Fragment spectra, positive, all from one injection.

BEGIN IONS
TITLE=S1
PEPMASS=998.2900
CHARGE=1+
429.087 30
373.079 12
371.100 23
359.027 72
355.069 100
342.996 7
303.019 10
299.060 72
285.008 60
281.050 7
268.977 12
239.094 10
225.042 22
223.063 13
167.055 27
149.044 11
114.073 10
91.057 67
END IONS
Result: Likely siloxane background ion. (p = 0.95). Retention 12.3 min.

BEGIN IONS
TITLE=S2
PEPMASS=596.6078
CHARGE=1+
565.565 41 C36H73N2O2+ (CH5N lost)
327.336 20 C20H43N2O+
310.309 92 C20H40NO+
309.324 34 C20H41N2+
299.305 27 C18H39N2O+
282.278 100 C18H36NO+
281.294 35 C18H37N2+
109.101 3
95.085 2
81.070 2
END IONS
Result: Tentative composition C37H78N3O2+. (p = 0.53). Retention 12.5 min.
Possible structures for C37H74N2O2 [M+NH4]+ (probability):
  N-[2-(heptadecanoylamino)ethyl]octadecanamide, CCCCCCCCCCCCCCCCCC(=O)NCCNC(=O)CCCCCCCCCCCCCCCC, p=50%
  other, p=50%

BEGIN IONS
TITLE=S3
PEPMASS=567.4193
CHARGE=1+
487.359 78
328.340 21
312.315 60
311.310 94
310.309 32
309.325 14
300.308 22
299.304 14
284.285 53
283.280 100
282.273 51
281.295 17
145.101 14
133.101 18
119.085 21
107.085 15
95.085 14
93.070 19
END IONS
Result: Composition C40H55O2+; not identified further. This scan alone may not settle the call. Much of the strong signal is not assigned to this ion. Retention 12.4 min.

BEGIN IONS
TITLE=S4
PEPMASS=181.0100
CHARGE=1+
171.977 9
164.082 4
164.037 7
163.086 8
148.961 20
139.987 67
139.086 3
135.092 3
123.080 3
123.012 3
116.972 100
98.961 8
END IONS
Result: Likely inorganic or metal-containing ion. (p = 0.80). Retention 12.5 min.

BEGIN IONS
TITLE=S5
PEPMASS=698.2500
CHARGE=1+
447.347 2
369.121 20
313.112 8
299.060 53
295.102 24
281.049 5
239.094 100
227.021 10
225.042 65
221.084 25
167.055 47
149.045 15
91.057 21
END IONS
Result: Likely siloxane background ion. (p = 0.95). Retention 12.5 min.

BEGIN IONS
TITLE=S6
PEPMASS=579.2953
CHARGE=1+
579.295 100 C35H39N4O4+ precursor
564.272 76 C34H36N4O4+•
521.260 3
519.282 3
504.248 4
487.245 3
477.227 8 C30H29N4O2+
443.417 3
422.246 9 C30H32NO+
421.238 11 C28H29N4+
407.224 3
310.309 12
296.293 4
282.278 9
155.107 2
121.019 2
95.085 3
81.069 2
END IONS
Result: C35H39N4O4+; most likely C35H38N4O4 as [M+H]+. No structure assigned. This scan alone may not settle the call. (p = 0.89). Retention 12.4 min.
Possible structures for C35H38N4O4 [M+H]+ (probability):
  CCC1=C(C)C2=NC1=CC1=C(C)C3=C(O)CC(=C4NC(=C(C)C5=NC(=C2)C(C(C)=O)=C5C)C(C)C4CCC(=O)OC)C3=N1, p=10%
  CCC(O)=C1C2=NC(=C1C)C=C1NC(=C3CC(=O)C4=C(C)C(=CC5=NC(=C2)C(C)=C5CC)N=C34)C(CCC(=O)OC)C1C, p=4%
  other, p=86%

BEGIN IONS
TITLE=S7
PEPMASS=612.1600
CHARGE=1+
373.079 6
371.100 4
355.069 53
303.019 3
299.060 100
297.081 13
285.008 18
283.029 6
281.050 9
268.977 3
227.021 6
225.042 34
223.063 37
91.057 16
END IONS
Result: Likely siloxane background ion. (p = 0.95). Retention 12.4 min.

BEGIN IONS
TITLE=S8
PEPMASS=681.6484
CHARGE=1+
663.635 5
645.627 94 C42H81N2O2+ (2 H2O lost)
381.383 100 C24H49N2O+
364.356 26 C24H46NO+
117.138 13 C6H17N2+
100.112 80 C6H14N+
83.085 5 C6H11+
END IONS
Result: Tentatively CCCCCCC(O)CCCCCCCCCCC(=O)NCCCCCCNC(=O)CCCCCCCCCCC(O)CCCCCC or a related isomer (C42H84N2O4, [M+H]+). (p = 0.59). Retention 12.4 min.
Possible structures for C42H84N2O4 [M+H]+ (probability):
  CCCCCCC(O)CCCCCCCCCCC(=O)NCCCCCCNC(=O)CCCCCCCCCCC(O)CCCCCC, p=59%
  other, p=41%

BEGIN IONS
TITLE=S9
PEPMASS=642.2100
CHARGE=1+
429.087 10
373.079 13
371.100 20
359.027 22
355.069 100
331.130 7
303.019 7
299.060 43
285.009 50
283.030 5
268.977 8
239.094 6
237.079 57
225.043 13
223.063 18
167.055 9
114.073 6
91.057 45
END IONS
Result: Likely siloxane background ion. (p = 0.95). Retention 12.3 min.

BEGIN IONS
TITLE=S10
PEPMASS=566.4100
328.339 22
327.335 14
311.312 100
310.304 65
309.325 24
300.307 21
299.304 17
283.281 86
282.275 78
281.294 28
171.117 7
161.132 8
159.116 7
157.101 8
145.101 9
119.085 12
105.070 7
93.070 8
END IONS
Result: Low-mass fragments fit 171.117 C13H15+, 161.132 C12H17+, 159.116 C12H15+, 157.101 C12H13+, 119.085 C9H11+, 105.070 C8H9+, 93.070 C7H9+. Retention 12.4 min.

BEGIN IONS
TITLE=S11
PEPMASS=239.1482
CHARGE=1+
239.148 11 C10H23O6+ precursor
195.122 3
177.112 5 C8H17O4+ (C2H6O2 lost)
151.096 3
133.086 44
130.086 3
107.070 2
89.059 100 C4H9O2+
END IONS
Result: Likely pentaethylene glycol, OCCOCCOCCOCCOCCO or a close isomer (C10H22O6, [M+H]+). (p = 0.81). Retention 12.4 min.
Possible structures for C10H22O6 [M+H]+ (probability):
  pentaethylene glycol, OCCOCCOCCOCCOCCO, p=45%
  other, p=55%

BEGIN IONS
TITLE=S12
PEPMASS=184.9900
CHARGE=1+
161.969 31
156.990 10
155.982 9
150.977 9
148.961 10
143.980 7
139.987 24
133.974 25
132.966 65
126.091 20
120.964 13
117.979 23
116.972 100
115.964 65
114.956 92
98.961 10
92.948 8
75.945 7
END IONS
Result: Likely inorganic or metal-containing ion. (p = 0.80). Retention 12.5 min.

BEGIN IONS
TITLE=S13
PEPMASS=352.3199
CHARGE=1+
352.319 12 C22H42NO2+ precursor
335.294 100 C22H39O2+ (NH3 lost)
317.283 26 C22H37O+ (H2O + NH3 lost)
149.131 9 C11H17+
142.159 10
135.116 9 C10H15+
133.101 7
131.085 8 C10H11+
123.117 9 C9H15+
121.101 27
111.117 8 C8H15+
109.101 53 C8H13+
107.085 10 C8H11+
97.101 29 C7H13+
95.085 86 C7H11+
83.085 20 C6H11+
81.070 90 C6H9+
79.054 7 C6H7+
END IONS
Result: C22H42NO2+; most likely C22H38O2 as [M+NH4]+. No structure assigned. (p = 0.76). Retention 12.4 min.

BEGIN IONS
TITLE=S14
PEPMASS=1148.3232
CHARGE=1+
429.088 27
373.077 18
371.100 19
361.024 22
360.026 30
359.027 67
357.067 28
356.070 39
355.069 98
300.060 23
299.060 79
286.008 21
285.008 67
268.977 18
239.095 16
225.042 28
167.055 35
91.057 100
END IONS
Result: Likely siloxane background ion. (p = 0.95). Retention 12.5 min.

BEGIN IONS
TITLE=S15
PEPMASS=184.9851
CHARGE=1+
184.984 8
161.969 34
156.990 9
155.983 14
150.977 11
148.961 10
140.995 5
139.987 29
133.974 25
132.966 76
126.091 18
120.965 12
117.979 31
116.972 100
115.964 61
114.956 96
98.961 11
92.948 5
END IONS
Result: Likely inorganic or metal-containing ion. (p = 0.80). Retention 12.6 min.
